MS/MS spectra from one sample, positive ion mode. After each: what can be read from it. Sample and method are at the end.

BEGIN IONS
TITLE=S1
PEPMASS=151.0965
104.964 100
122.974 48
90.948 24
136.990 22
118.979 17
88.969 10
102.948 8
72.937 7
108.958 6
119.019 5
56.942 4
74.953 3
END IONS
Likely formula C6H14O4 ([M+H]+, ion C6H15O4+). Some main peaks are unassigned, so the spectrum may be mixed. Retention time: 318 s.

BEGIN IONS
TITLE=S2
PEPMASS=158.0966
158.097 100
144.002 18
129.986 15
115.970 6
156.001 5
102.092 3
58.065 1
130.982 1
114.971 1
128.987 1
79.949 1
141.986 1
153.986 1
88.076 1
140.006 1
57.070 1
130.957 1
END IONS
Unknown. Retention time: 314 s.

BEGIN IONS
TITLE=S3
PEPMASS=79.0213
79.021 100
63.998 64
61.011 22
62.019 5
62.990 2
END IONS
[M+H]+ of C2H6OS: Dimethyl sulfoxide, C[S+](C)[O-]. Estimated probability 0.90. Retention time: 316 s.
Structure candidates for C2H6OS [M+H]+, most likely first: Dimethyl sulfoxide, C[S+](C)[O-] 0.90 | other 0.10
Peak formulas, by exact mass: m/z 61.011 C2H5S+ (H2O lost) | m/z 79.021 precursor

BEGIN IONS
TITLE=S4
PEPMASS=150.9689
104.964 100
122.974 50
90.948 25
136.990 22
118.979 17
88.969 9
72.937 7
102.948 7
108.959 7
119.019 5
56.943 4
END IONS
Reads as inorganic or metal-containing ion. Estimated probability 0.80. Retention time: 316 s.

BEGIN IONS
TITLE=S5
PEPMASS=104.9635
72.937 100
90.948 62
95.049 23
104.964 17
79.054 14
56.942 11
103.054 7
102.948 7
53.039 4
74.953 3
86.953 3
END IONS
Likely iron adduct ion: FeCH5O2+. Estimated probability 0.97. Retention time: 314 s.

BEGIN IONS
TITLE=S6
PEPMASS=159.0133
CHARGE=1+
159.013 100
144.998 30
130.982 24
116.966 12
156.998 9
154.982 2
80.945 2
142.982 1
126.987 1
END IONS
Reads as inorganic or metal-containing ion. This scan alone may not settle the call. Estimated probability 0.78. Retention time: 315 s.

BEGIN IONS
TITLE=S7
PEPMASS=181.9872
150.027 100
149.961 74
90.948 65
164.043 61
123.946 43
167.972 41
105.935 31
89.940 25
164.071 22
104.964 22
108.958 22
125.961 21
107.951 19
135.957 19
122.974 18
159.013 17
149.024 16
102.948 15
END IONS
Reads as inorganic or metal-containing ion. Estimated probability 0.80. Retention time: 316 s.

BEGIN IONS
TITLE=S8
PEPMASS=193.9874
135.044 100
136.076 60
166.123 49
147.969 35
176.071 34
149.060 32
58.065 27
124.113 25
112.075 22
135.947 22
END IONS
Not annotated. Retention time: 315 s.

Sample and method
Acquired on: Q Exactive HF
Preparation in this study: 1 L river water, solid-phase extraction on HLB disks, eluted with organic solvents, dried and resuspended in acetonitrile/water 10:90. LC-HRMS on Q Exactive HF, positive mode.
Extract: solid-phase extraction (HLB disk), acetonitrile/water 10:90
Setting: river, Luxembourg monitoring
Material: river surface water
Method: LC-HRMS Q Exactive HF, positive mode
Dataset: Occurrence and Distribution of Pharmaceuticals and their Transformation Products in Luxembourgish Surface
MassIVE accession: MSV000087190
